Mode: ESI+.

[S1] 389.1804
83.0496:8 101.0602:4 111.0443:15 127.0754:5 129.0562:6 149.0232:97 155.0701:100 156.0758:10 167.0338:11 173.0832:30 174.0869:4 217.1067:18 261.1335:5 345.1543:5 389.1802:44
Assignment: Tentatively 1,4,7,14,17-pentaoxacyclotricosane-8,13,18,23-tetrone, O=C1CCCCC(=O)OCCOC(=O)CCCCC(=O)OCCOCCO1 (C18H28O9, [M+H]+). Estimated probability 0.65. Retention time: 238 s.
Assigned peaks: 83.0496 = C5H7O+; 101.0602 = C5H9O2+; 111.0443 = C6H7O2+; 127.0754 = C7H11O2+; 129.0562 = C6H9O3+; 149.0232 = C8H5O3+; 155.0701 = C8H11O3+; 167.0338 = C8H7O4+; 173.0832 = C8H13O4+; 217.1067 = C10H17O5+; 261.1335 = C12H21O6+; 345.1543 = C16H25O8+ (C2H4O lost); 389.1802 = C18H29O9+ (precursor)
Possible structures for C18H28O9 [M+H]+ (probability): 1,4,7,14,17-pentaoxacyclotricosane-8,13,18,23-tetrone, O=C1CCCCC(=O)OCCOC(=O)CCCCC(=O)OCCOCCO1: 65%; none of these: 35%

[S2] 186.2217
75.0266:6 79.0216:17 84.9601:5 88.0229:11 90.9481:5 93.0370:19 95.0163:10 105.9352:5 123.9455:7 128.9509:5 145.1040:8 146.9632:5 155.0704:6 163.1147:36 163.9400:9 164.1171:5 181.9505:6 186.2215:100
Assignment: Best ion formula, uncertain: C12H28N+. May be an in-source fragment. Retention time: 228 s.

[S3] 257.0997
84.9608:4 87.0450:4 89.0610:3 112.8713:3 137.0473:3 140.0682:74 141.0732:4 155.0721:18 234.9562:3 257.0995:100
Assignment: Composition C10H18NaO6+; not identified further. This ion alone may not settle the call. Retention time: 236 s.

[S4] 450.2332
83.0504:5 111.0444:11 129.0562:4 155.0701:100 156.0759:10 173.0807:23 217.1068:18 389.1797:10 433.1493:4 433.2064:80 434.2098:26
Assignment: [M+NH4]+ of C20H32O10, probably 1,4,7,14,17,20-hexaoxacyclohexacosane-8,13,21,26-tetrone, O=C1CCCCC(=O)OCCOCCOC(=O)CCCCC(=O)OCCOCCO1. Estimated probability 0.74. Retention time: 229 s.
Assigned peaks: 83.0504 = C5H7O+; 111.0444 = C6H7O2+; 155.0701 = C8H11O3+; 173.0807 = C8H13O4+; 217.1068 = C10H17O5+; 389.1797 = C18H29O9+ (C2H7NO lost); 433.2064 = C20H33O10+ (NH3 lost)
Possible structures for C20H32O10 [M+NH4]+ (probability): 1,4,7,14,17,20-hexaoxacyclohexacosane-8,13,21,26-tetrone, O=C1CCCCC(=O)OCCOCCOC(=O)CCCCC(=O)OCCOCCO1: 74%; none of these: 26%

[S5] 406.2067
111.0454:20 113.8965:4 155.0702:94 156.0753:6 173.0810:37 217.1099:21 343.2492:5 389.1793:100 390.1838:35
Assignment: [M+NH4]+ of C18H28O9; a weak lead is 1,4,7,14,17-pentaoxacyclotricosane-8,13,18,23-tetrone, O=C1CCCCC(=O)OCCOC(=O)CCCCC(=O)OCCOCCO1 or something close to it. Estimated probability 0.53. Retention time: 226 s.
Assigned peaks: 111.0454 = C6H7O2+; 155.0702 = C8H11O3+; 173.0810 = C8H13O4+; 217.1099 = C10H17O5+; 389.1793 = C18H29O9+ (NH3 lost)
Possible structures for C18H28O9 [M+NH4]+ (probability): 1,4,7,14,17-pentaoxacyclotricosane-8,13,18,23-tetrone, O=C1CCCCC(=O)OCCOC(=O)CCCCC(=O)OCCOCCO1: 38%; none of these: 62%

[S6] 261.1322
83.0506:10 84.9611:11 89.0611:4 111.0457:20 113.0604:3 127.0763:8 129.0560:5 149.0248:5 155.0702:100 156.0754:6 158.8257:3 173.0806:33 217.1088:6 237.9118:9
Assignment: Reads as magnesium adduct ion (MgC12H19N3O2+). Estimated probability 0.65. Retention time: 231 s.

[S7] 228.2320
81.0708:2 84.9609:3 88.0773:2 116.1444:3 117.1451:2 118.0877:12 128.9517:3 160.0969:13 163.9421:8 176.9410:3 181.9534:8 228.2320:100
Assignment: Best ion formula, uncertain: C14H30NO+. Retention time: 233 s.

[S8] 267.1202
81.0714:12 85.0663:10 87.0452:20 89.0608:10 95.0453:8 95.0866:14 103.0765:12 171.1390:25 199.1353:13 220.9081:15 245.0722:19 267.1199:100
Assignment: Best ion formula, uncertain: C12H20NaO5+. This spectrum alone may not be enough to confirm it. Estimated probability 0.54. Retention time: 238 s.
Assigned peaks: 81.0714 = C6H9+; 85.0663 = C5H9O+; 87.0452 = C4H7O2+; 89.0608 = C4H9O2+; 95.0866 = C7H11+; 103.0765 = C5H11O2+; 171.1390 = C10H19O2+ (C2HNaO3 lost); 199.1353 = C11H19O3+ (CHNaO2 lost); 267.1199 = C12H20NaO5+ (precursor)

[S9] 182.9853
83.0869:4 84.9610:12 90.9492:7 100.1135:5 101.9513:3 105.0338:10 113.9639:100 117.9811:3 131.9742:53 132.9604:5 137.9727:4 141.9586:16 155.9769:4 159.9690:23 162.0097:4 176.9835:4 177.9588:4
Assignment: Reads as inorganic or metal-containing ion. Estimated probability 0.80. Retention time: 226 s.

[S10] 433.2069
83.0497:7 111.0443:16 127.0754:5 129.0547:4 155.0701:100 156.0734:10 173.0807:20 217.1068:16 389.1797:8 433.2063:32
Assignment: Tentatively 1,4,7,14,17,20-hexaoxacyclohexacosane-8,13,21,26-tetrone, O=C1CCCCC(=O)OCCOCCOC(=O)CCCCC(=O)OCCOCCO1 (C20H32O10, [M+H]+). Class: Carboxylic acids and derivatives. Estimated probability 0.67. Retention time: 231 s.
Assigned peaks: 83.0497 = C5H7O+; 111.0443 = C6H7O2+; 127.0754 = C7H11O2+; 129.0547 = C6H9O3+; 155.0701 = C8H11O3+; 173.0807 = C8H13O4+; 217.1068 = C10H17O5+; 389.1797 = C18H29O9+ (C2H4O lost); 433.2063 = C20H33O10+ (precursor)
Possible structures for C20H32O10 [M+H]+ (probability): 1,4,7,14,17,20-hexaoxacyclohexacosane-8,13,21,26-tetrone, O=C1CCCCC(=O)OCCOCCOC(=O)CCCCC(=O)OCCOCCO1: 67%; none of these: 33%

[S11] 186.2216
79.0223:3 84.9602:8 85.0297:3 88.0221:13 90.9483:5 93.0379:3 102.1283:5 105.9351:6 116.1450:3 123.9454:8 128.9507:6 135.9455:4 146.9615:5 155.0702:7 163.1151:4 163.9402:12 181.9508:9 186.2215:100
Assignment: Best ion formula, uncertain: C12H28N+. May be an in-source fragment. Retention time: 239 s.

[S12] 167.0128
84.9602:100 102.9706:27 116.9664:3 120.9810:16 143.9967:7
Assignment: Reads as inorganic or metal-containing ion. Estimated probability 0.80. Retention time: 234 s.

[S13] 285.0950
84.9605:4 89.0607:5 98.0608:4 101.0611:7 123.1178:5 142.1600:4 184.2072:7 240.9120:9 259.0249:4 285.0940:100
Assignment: Best ion formula, uncertain: C11H18NaO7+. This ion alone may not settle the call. Retention time: 228 s.

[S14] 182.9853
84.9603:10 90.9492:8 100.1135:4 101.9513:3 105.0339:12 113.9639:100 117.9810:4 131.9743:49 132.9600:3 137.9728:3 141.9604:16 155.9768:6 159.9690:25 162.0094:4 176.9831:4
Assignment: Reads as inorganic or metal-containing ion. Estimated probability 0.80. Retention time: 232 s.

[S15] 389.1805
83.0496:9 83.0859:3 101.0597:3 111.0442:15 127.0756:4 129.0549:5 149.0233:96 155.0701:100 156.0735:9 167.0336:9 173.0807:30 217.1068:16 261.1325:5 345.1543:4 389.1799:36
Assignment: Tentatively 1,4,7,14,17-pentaoxacyclotricosane-8,13,18,23-tetrone, O=C1CCCCC(=O)OCCOC(=O)CCCCC(=O)OCCOCCO1 (C18H28O9, [M+H]+). Estimated probability 0.65. Retention time: 233 s.
Assigned peaks: 83.0496 = C5H7O+; 111.0442 = C6H7O2+; 127.0756 = C7H11O2+; 129.0549 = C6H9O3+; 149.0233 = C8H5O3+; 155.0701 = C8H11O3+; 167.0336 = C8H7O4+; 173.0807 = C8H13O4+; 217.1068 = C10H17O5+; 261.1325 = C12H21O6+; 345.1543 = C16H25O8+ (C2H4O lost); 389.1799 = C18H29O9+ (precursor)
Possible structures for C18H28O9 [M+H]+ (probability): 1,4,7,14,17-pentaoxacyclotricosane-8,13,18,23-tetrone, O=C1CCCCC(=O)OCCOC(=O)CCCCC(=O)OCCOCCO1: 65%; none of these: 35%

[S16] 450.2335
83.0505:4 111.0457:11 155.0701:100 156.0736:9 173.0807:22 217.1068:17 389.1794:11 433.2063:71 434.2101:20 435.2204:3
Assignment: [M+NH4]+ of C20H32O10, probably 1,4,7,14,17,20-hexaoxacyclohexacosane-8,13,21,26-tetrone, O=C1CCCCC(=O)OCCOCCOC(=O)CCCCC(=O)OCCOCCO1. Estimated probability 0.74. Retention time: 234 s.
Assigned peaks: 111.0457 = C6H7O2+; 155.0701 = C8H11O3+; 173.0807 = C8H13O4+; 217.1068 = C10H17O5+; 389.1794 = C18H29O9+ (C2H7NO lost); 433.2063 = C20H33O10+ (NH3 lost)
Possible structures for C20H32O10 [M+NH4]+ (probability): 1,4,7,14,17,20-hexaoxacyclohexacosane-8,13,21,26-tetrone, O=C1CCCCC(=O)OCCOCCOC(=O)CCCCC(=O)OCCOCCO1: 74%; none of these: 26%

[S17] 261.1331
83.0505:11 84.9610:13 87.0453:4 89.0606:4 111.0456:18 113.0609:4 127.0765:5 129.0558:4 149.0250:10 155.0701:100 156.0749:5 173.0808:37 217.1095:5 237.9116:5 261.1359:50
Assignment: Reads as magnesium adduct ion (MgC12H19N3O2+). Estimated probability 0.65. Retention time: 237 s.

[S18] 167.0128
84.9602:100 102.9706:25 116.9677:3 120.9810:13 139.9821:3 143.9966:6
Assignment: Reads as inorganic or metal-containing ion. Estimated probability 0.80. Retention time: 227 s.

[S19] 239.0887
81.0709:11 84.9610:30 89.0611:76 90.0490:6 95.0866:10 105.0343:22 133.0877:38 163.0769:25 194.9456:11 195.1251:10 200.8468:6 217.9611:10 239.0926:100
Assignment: Tentatively Lactone G (AA-DEG), O=C1CCCCC(=O)OCCOCCO1 (C10H16O5, [M+Na]+). This ion alone may not settle the call. Estimated probability 0.58. Retention time: 238 s.
Assigned peaks: 81.0709 = C6H9+; 89.0611 = C4H9O2+; 95.0866 = C7H11+; 105.0343 = C7H5O+; 133.0877 = C6H13O3+; 163.0769 = C10H11O2+ (H5NaO3 lost); 239.0926 = C10H16NaO5+ (precursor)

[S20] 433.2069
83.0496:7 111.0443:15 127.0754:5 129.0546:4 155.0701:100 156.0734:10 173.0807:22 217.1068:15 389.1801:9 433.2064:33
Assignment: Tentatively 1,4,7,14,17,20-hexaoxacyclohexacosane-8,13,21,26-tetrone, O=C1CCCCC(=O)OCCOCCOC(=O)CCCCC(=O)OCCOCCO1 (C20H32O10, [M+H]+). Class: Carboxylic acids and derivatives. Estimated probability 0.67. Retention time: 236 s.
Assigned peaks: 83.0496 = C5H7O+; 111.0443 = C6H7O2+; 127.0754 = C7H11O2+; 129.0546 = C6H9O3+; 155.0701 = C8H11O3+; 173.0807 = C8H13O4+; 217.1068 = C10H17O5+; 389.1801 = C18H29O9+ (C2H4O lost); 433.2064 = C20H33O10+ (precursor)
Possible structures for C20H32O10 [M+H]+ (probability): 1,4,7,14,17,20-hexaoxacyclohexacosane-8,13,21,26-tetrone, O=C1CCCCC(=O)OCCOCCOC(=O)CCCCC(=O)OCCOCCO1: 67%; none of these: 33%

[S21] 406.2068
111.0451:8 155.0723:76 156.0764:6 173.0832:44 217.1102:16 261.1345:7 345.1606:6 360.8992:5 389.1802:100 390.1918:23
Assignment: [M+NH4]+ of C18H28O9; a weak lead is 1,4,7,14,17-pentaoxacyclotricosane-8,13,18,23-tetrone, O=C1CCCCC(=O)OCCOC(=O)CCCCC(=O)OCCOCCO1 or something close to it. Class: Carboxylic acids and derivatives. Estimated probability 0.53. Retention time: 239 s.
Assigned peaks: 111.0451 = C6H7O2+; 155.0723 = C8H11O3+; 173.0832 = C8H13O4+; 261.1345 = C12H21O6+; 389.1802 = C18H29O9+ (NH3 lost)
Possible structures for C18H28O9 [M+NH4]+ (probability): 1,4,7,14,17-pentaoxacyclotricosane-8,13,18,23-tetrone, O=C1CCCCC(=O)OCCOC(=O)CCCCC(=O)OCCOCCO1: 38%; none of these: 62%

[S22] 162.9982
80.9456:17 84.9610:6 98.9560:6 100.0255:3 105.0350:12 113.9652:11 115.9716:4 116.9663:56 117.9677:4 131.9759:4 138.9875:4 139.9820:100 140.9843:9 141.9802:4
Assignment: Reads as inorganic or metal-containing ion. Estimated probability 0.80. Retention time: 238 s.

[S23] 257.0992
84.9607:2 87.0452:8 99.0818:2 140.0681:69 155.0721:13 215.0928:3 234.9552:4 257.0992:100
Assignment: Composition C10H18NaO6+; not identified further. This ion alone may not settle the call. Retention time: 230 s.

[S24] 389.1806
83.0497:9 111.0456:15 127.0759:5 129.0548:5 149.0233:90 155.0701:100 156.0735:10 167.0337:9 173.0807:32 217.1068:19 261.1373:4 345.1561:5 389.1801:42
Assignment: Tentatively 1,4,7,14,17-pentaoxacyclotricosane-8,13,18,23-tetrone, O=C1CCCCC(=O)OCCOC(=O)CCCCC(=O)OCCOCCO1 (C18H28O9, [M+H]+). Estimated probability 0.65. Retention time: 228 s.
Assigned peaks: 83.0497 = C5H7O+; 111.0456 = C6H7O2+; 127.0759 = C7H11O2+; 129.0548 = C6H9O3+; 149.0233 = C8H5O3+; 155.0701 = C8H11O3+; 167.0337 = C8H7O4+; 173.0807 = C8H13O4+; 217.1068 = C10H17O5+; 345.1561 = C16H25O8+ (C2H4O lost); 389.1801 = C18H29O9+ (precursor)
Possible structures for C18H28O9 [M+H]+ (probability): 1,4,7,14,17-pentaoxacyclotricosane-8,13,18,23-tetrone, O=C1CCCCC(=O)OCCOC(=O)CCCCC(=O)OCCOCCO1: 65%; none of these: 35%

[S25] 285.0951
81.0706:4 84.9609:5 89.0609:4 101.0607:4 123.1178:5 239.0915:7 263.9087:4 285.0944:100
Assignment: Best ion formula, uncertain: C11H18NaO7+. This ion alone may not settle the call. Estimated probability 0.87. Retention time: 234 s.
Assigned peaks: 81.0706 = C6H9+; 89.0609 = C4H9O2+; 101.0607 = C5H9O2+; 123.1178 = C9H15+; 239.0915 = C10H16NaO5+ (CH2O2 lost); 285.0944 = C11H18NaO7+ (precursor)

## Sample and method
Organism: Homo sapiens
MS platform: Q Exactive
Study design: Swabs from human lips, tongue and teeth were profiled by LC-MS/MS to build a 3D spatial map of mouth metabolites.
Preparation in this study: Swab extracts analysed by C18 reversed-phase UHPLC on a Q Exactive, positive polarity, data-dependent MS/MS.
Material: mouth swab
Method: C18 RP-UHPLC, Q Exactive, positive mode
Project: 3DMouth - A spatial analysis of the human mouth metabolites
